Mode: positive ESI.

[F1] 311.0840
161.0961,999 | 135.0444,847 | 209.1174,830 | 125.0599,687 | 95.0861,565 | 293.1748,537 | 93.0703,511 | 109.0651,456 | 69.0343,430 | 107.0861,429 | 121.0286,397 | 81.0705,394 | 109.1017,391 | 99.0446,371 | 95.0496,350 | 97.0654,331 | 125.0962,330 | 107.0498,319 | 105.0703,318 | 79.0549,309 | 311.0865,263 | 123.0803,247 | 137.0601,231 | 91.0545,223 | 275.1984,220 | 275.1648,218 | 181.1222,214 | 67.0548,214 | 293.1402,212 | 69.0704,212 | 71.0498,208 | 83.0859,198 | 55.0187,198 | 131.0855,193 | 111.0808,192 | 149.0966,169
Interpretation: Fragments with one fitting formula: 131.0855 C10H11+, 125.0599 C7H9O2+, 111.0808 C7H11O+, 109.1017 C8H13+, 109.0651 C7H9O+, 105.0703 C8H9+, 99.0446 C5H7O2+, 95.0496 C6H7O+, 93.0703 C7H9+, 91.0545 C7H7+, 83.0859 C6H11+, 69.0704 C5H9+. Often a marker: 91.0545 (benzyl or tropylium); isomers are possible. No formula scored well. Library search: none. It comes off at 3.5 min.

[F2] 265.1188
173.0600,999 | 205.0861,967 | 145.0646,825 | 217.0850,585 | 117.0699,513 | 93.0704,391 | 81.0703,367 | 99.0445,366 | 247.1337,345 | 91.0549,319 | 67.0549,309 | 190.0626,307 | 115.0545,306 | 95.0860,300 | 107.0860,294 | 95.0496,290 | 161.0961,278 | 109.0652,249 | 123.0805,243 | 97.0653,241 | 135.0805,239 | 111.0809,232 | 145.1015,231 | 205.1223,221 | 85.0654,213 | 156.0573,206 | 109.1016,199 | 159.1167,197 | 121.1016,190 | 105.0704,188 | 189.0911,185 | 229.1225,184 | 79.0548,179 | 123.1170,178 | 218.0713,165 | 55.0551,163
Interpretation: Best ion formula, uncertain: C13H17N2O4+. (p = 0.60). It comes off at 3.5 min.
Peak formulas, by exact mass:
  205.0861 C12H13O3+ loss of CH4N2O
  190.0626 C11H10O3+•
  189.0911 C12H13O2+ loss of CH4N2O2
  173.0600 C11H9O2+ loss of C2H8N2O2
  161.0961 C11H13O+
  159.1167 C12H15+
  156.0573 C11H8O+•
  145.1015 C11H13+
  145.0646 C10H9O+
  135.0805 C9H11O+
  123.1170 C9H15+
  123.0805 C8H11O+
  121.1016 C9H13+
  117.0699 C9H9+
  115.0545 C9H7+
  111.0809 C7H11O+
  109.1016 C8H13+
  109.0652 C7H9O+
  107.0860 C8H11+
  105.0704 C8H9+
  99.0445 C5H7O2+
  97.0653 C6H9O+
  95.0860 C7H11+
  95.0496 C6H7O+
  93.0704 C7H9+
  91.0549 C7H7+
  85.0654 C5H9O+
  81.0703 C6H9+
  79.0548 C6H7+
  67.0549 C5H7+
  55.0551 C4H7+

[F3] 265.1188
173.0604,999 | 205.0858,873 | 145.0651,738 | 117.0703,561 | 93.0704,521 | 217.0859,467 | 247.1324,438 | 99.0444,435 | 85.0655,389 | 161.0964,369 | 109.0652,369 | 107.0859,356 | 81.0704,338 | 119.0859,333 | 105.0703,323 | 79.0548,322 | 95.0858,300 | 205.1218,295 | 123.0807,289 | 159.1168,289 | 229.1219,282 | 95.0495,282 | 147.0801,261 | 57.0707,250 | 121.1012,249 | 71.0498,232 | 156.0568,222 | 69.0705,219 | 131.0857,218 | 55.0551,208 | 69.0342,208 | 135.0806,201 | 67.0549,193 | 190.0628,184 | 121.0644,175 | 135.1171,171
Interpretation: Best ion formula, uncertain: C13H17N2O4+. (p = 0.60). It comes off at 3.5 min.
Peak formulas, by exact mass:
  205.0858 C12H13O3+ loss of CH4N2O
  190.0628 C11H10O3+•
  173.0604 C11H9O2+ loss of C2H8N2O2
  161.0964 C11H13O+
  159.1168 C12H15+
  156.0568 C11H8O+•
  147.0801 C10H11O+
  145.0651 C10H9O+
  135.1171 C10H15+
  135.0806 C9H11O+
  131.0857 C10H11+
  123.0807 C8H11O+
  121.1012 C9H13+
  121.0644 C8H9O+
  119.0859 C9H11+
  117.0703 C9H9+
  109.0652 C7H9O+
  107.0859 C8H11+
  105.0703 C8H9+
  99.0444 C5H7O2+
  95.0858 C7H11+
  95.0495 C6H7O+
  93.0704 C7H9+
  85.0655 C5H9O+
  81.0704 C6H9+
  79.0548 C6H7+
  71.0498 C4H7O+
  69.0705 C5H9+
  69.0342 C4H5O+
  67.0549 C5H7+
  57.0707 C4H9+
  55.0551 C4H7+

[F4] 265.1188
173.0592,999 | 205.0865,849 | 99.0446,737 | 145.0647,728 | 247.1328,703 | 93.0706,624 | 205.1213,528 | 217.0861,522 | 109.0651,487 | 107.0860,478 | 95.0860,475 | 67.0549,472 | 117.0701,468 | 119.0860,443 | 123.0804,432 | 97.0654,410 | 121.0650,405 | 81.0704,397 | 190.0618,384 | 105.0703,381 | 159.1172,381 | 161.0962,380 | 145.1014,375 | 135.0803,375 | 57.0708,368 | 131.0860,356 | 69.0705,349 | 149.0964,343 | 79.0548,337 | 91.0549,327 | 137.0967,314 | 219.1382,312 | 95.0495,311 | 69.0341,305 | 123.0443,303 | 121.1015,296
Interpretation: Best ion formula, uncertain: C13H17N2O4+. (p = 0.60). It comes off at 3.5 min.
Peak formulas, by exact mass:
  205.0865 C12H13O3+ loss of CH4N2O
  190.0618 C11H10O3+•
  173.0592 C11H9O2+ loss of C2H8N2O2
  161.0962 C11H13O+
  159.1172 C12H15+
  149.0964 C10H13O+
  145.1014 C11H13+
  145.0647 C10H9O+
  137.0967 C9H13O+
  135.0803 C9H11O+
  131.0860 C10H11+
  123.0804 C8H11O+
  123.0443 C7H7O2+
  121.1015 C9H13+
  121.0650 C8H9O+
  119.0860 C9H11+
  117.0701 C9H9+
  109.0651 C7H9O+
  107.0860 C8H11+
  105.0703 C8H9+
  99.0446 C5H7O2+
  97.0654 C6H9O+
  95.0860 C7H11+
  95.0495 C6H7O+
  93.0706 C7H9+
  91.0549 C7H7+
  81.0704 C6H9+
  79.0548 C6H7+
  69.0705 C5H9+
  69.0341 C4H5O+
  67.0549 C5H7+
  57.0708 C4H9+

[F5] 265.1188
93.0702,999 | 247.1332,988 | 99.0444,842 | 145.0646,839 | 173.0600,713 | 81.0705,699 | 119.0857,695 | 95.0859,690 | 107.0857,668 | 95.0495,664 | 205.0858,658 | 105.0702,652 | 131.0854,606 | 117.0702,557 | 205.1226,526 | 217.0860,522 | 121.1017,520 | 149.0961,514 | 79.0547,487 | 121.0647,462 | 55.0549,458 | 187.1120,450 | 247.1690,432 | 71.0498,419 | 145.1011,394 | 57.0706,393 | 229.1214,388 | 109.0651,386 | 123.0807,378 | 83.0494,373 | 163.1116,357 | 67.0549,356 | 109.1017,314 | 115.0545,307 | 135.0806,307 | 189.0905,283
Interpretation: Best ion formula, uncertain: C13H17N2O4+. (p = 0.60). It comes off at 3.5 min.
Peak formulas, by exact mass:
  205.0858 C12H13O3+ loss of CH4N2O
  189.0905 C12H13O2+ loss of CH4N2O2
  173.0600 C11H9O2+ loss of C2H8N2O2
  163.1116 C11H15O+
  149.0961 C10H13O+
  145.1011 C11H13+
  145.0646 C10H9O+
  135.0806 C9H11O+
  131.0854 C10H11+
  123.0807 C8H11O+
  121.1017 C9H13+
  121.0647 C8H9O+
  119.0857 C9H11+
  117.0702 C9H9+
  115.0545 C9H7+
  109.1017 C8H13+
  109.0651 C7H9O+
  107.0857 C8H11+
  105.0702 C8H9+
  99.0444 C5H7O2+
  95.0859 C7H11+
  95.0495 C6H7O+
  93.0702 C7H9+
  83.0494 C5H7O+
  81.0705 C6H9+
  79.0547 C6H7+
  71.0498 C4H7O+
  67.0549 C5H7+
  57.0706 C4H9+
  55.0549 C4H7+

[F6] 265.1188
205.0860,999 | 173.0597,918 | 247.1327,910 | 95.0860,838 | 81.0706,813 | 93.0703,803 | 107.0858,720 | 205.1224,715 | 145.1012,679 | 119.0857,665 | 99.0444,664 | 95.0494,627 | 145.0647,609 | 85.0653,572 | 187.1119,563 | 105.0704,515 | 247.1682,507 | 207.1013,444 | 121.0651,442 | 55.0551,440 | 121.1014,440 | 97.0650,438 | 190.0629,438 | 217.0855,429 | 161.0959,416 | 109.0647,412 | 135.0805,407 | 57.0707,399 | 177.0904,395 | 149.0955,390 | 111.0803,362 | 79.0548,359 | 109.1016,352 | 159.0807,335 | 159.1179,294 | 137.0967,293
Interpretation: Best ion formula, uncertain: C13H17N2O4+. (p = 0.60). It comes off at 3.5 min.
Peak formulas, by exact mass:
  207.1013 C12H15O3+ loss of CH2N2O
  205.0860 C12H13O3+ loss of CH4N2O
  190.0629 C11H10O3+•
  177.0904 C11H13O2+ loss of C2H4N2O2
  173.0597 C11H9O2+ loss of C2H8N2O2
  161.0959 C11H13O+
  159.1179 C12H15+
  159.0807 C11H11O+
  149.0955 C10H13O+
  145.1012 C11H13+
  145.0647 C10H9O+
  137.0967 C9H13O+
  135.0805 C9H11O+
  121.1014 C9H13+
  121.0651 C8H9O+
  119.0857 C9H11+
  111.0803 C7H11O+
  109.1016 C8H13+
  109.0647 C7H9O+
  107.0858 C8H11+
  105.0704 C8H9+
  99.0444 C5H7O2+
  97.0650 C6H9O+
  95.0860 C7H11+
  95.0494 C6H7O+
  93.0703 C7H9+
  85.0653 C5H9O+
  81.0706 C6H9+
  79.0548 C6H7+
  57.0707 C4H9+
  55.0551 C4H7+

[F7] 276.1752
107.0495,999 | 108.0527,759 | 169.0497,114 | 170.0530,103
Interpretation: No formula scored well. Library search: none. It comes off at 3.5 min.

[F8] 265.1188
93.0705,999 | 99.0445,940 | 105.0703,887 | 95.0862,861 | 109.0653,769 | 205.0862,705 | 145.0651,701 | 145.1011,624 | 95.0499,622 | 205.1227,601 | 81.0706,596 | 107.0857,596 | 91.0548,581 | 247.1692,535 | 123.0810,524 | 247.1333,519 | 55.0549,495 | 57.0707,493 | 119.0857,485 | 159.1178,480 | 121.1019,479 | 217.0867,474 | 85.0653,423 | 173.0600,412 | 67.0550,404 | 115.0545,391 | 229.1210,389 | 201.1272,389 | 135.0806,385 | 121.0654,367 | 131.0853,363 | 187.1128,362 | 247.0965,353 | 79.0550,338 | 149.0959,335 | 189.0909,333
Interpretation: Best ion formula, uncertain: C13H17N2O4+. (p = 0.57). It comes off at 3.6 min.
Peak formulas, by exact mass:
  205.0862 C12H13O3+ loss of CH4N2O
  189.0909 C12H13O2+ loss of CH4N2O2
  173.0600 C11H9O2+ loss of C2H8N2O2
  159.1178 C12H15+
  149.0959 C10H13O+
  145.1011 C11H13+
  145.0651 C10H9O+
  135.0806 C9H11O+
  131.0853 C10H11+
  123.0810 C8H11O+
  121.1019 C9H13+
  121.0654 C8H9O+
  119.0857 C9H11+
  115.0545 C9H7+
  109.0653 C7H9O+
  107.0857 C8H11+
  105.0703 C8H9+
  99.0445 C5H7O2+
  95.0862 C7H11+
  95.0499 C6H7O+
  93.0705 C7H9+
  91.0548 C7H7+
  85.0653 C5H9O+
  81.0706 C6H9+
  79.0550 C6H7+
  67.0550 C5H7+
  57.0707 C4H9+
  55.0549 C4H7+

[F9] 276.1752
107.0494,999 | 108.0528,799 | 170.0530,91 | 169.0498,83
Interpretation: No formula scored well. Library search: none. It comes off at 3.6 min.

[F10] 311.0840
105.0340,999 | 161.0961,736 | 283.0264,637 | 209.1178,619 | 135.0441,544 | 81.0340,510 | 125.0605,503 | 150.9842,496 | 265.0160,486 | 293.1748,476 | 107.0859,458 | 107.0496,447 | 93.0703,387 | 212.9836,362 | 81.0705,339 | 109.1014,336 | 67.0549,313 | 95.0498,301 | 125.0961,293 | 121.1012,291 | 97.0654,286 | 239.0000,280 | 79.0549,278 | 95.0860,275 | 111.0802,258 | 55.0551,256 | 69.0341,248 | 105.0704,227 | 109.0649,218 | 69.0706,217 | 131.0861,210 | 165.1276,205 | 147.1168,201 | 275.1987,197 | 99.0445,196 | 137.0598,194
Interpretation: Fragments with one fitting formula: 131.0861 C10H11+, 111.0802 C7H11O+, 109.1014 C8H13+, 109.0649 C7H9O+, 107.0859 C8H11+, 107.0496 C7H7O+, 99.0445 C5H7O2+, 95.0860 C7H11+, 93.0703 C7H9+, 81.0340 C5H5O+. No formula scored well. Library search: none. It comes off at 3.6 min.

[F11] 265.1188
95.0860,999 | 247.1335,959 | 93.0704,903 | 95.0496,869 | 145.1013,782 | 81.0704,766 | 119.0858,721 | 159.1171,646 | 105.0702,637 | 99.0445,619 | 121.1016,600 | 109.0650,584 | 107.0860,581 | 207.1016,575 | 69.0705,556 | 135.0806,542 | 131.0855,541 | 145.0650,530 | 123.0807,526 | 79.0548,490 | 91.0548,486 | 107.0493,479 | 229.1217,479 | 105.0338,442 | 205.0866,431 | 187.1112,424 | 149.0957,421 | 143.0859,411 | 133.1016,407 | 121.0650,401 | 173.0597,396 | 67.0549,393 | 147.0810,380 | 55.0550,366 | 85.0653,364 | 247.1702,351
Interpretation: Likely formula C13H16N2O4 ([M+H]+, ion C13H17N2O4+). A better scan would help confirm this. (p = 0.74). It comes off at 3.6 min.
Peak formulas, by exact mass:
  207.1016 C12H15O3+ loss of CH2N2O
  205.0866 C12H13O3+ loss of CH4N2O
  173.0597 C11H9O2+ loss of C2H8N2O2
  159.1171 C12H15+
  149.0957 C10H13O+
  147.0810 C10H11O+
  145.1013 C11H13+
  145.0650 C10H9O+
  143.0859 C11H11+
  135.0806 C9H11O+
  133.1016 C10H13+
  131.0855 C10H11+
  123.0807 C8H11O+
  121.1016 C9H13+
  121.0650 C8H9O+
  119.0858 C9H11+
  109.0650 C7H9O+
  107.0860 C8H11+
  107.0493 C7H7O+
  105.0702 C8H9+
  105.0338 C7H5O+
  99.0445 C5H7O2+
  95.0860 C7H11+
  95.0496 C6H7O+
  93.0704 C7H9+
  91.0548 C7H7+
  85.0653 C5H9O+
  81.0704 C6H9+
  79.0548 C6H7+
  69.0705 C5H9+
  67.0549 C5H7+
  55.0550 C4H7+

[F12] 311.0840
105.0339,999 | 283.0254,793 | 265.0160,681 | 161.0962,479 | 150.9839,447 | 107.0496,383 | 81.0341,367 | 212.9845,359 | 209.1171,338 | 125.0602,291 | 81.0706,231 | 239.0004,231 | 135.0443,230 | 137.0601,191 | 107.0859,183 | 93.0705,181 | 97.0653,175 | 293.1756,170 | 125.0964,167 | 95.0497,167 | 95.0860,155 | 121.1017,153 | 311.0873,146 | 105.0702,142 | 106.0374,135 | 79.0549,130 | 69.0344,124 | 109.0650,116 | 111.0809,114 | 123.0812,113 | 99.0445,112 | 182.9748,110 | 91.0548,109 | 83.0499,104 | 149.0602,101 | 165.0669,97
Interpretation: Fragments with one fitting formula: 125.0602 C7H9O2+, 111.0809 C7H11O+, 109.0650 C7H9O+, 107.0859 C8H11+, 107.0496 C7H7O+, 105.0702 C8H9+, 99.0445 C5H7O2+, 97.0653 C6H9O+, 95.0860 C7H11+. No formula scored well. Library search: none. It comes off at 3.6 min.

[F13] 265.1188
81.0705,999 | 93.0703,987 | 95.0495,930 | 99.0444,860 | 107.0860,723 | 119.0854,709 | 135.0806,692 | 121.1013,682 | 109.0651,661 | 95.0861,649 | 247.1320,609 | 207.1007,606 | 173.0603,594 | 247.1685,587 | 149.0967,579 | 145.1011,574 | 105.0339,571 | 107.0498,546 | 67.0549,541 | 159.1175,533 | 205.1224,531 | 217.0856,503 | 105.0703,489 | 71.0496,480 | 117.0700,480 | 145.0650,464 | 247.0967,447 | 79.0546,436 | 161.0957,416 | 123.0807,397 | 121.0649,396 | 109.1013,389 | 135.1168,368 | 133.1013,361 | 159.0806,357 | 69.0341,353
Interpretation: Likely formula C13H16N2O4 ([M+H]+, ion C13H17N2O4+). A better scan would help confirm this. (p = 0.74). It comes off at 3.6 min.
Peak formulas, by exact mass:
  173.0603 C11H9O2+ loss of C2H8N2O2
  161.0957 C11H13O+
  159.1175 C12H15+
  159.0806 C11H11O+
  149.0967 C10H13O+
  145.1011 C11H13+
  145.0650 C10H9O+
  135.1168 C10H15+
  135.0806 C9H11O+
  133.1013 C10H13+
  123.0807 C8H11O+
  121.1013 C9H13+
  121.0649 C8H9O+
  119.0854 C9H11+
  117.0700 C9H9+
  109.1013 C8H13+
  109.0651 C7H9O+
  107.0860 C8H11+
  107.0498 C7H7O+
  105.0703 C8H9+
  105.0339 C7H5O+
  99.0444 C5H7O2+
  95.0861 C7H11+
  95.0495 C6H7O+
  93.0703 C7H9+
  81.0705 C6H9+
  79.0546 C6H7+
  71.0496 C4H7O+
  69.0341 C4H5O+
  67.0549 C5H7+

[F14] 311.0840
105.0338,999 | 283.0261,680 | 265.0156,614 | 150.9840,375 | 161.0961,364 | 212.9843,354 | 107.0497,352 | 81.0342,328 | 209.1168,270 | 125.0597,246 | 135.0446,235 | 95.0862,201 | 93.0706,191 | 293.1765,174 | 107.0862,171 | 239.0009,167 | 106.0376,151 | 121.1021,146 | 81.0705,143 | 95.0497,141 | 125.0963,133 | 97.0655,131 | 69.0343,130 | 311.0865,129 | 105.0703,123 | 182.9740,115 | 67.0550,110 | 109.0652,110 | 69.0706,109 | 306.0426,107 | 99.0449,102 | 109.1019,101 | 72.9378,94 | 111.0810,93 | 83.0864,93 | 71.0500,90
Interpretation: Fragments with one fitting formula: 125.0597 C7H9O2+, 111.0810 C7H11O+, 109.0652 C7H9O+, 107.0497 C7H7O+, 105.0703 C8H9+, 95.0497 C6H7O+. No formula scored well. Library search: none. It comes off at 3.6 min.

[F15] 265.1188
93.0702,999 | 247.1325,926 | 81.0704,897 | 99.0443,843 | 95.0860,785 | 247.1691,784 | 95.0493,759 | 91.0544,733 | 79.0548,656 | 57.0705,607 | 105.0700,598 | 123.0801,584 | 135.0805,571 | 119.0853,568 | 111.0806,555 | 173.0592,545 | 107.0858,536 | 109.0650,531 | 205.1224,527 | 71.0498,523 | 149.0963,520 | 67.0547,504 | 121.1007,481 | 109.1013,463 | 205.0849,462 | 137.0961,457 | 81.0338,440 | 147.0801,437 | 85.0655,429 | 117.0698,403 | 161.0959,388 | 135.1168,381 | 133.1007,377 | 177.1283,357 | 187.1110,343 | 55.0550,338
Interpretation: Likely formula C13H16N2O4 ([M+H]+, ion C13H17N2O4+). A better scan would help confirm this. (p = 0.74). It comes off at 3.6 min.
Peak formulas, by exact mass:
  177.1283 C12H17O+ loss of CN2O3
  173.0592 C11H9O2+ loss of C2H8N2O2
  161.0959 C11H13O+
  149.0963 C10H13O+
  147.0801 C10H11O+
  137.0961 C9H13O+
  135.1168 C10H15+
  135.0805 C9H11O+
  133.1007 C10H13+
  123.0801 C8H11O+
  121.1007 C9H13+
  119.0853 C9H11+
  117.0698 C9H9+
  111.0806 C7H11O+
  109.1013 C8H13+
  109.0650 C7H9O+
  107.0858 C8H11+
  105.0700 C8H9+
  99.0443 C5H7O2+
  95.0860 C7H11+
  95.0493 C6H7O+
  93.0702 C7H9+
  91.0544 C7H7+
  85.0655 C5H9O+
  81.0704 C6H9+
  81.0338 C5H5O+
  79.0548 C6H7+
  71.0498 C4H7O+
  67.0547 C5H7+
  57.0705 C4H9+
  55.0550 C4H7+

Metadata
Source given for the study: chemicals
Acquired on: Q Exactive Plus
Preparation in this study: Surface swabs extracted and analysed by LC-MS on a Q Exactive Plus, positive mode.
Sample metadata: door handle site: D; method: positive mode, Q Exactive Plus; setting: door handle; material: surface swab
Project: 06242021-swab-project- -run-by
Accession: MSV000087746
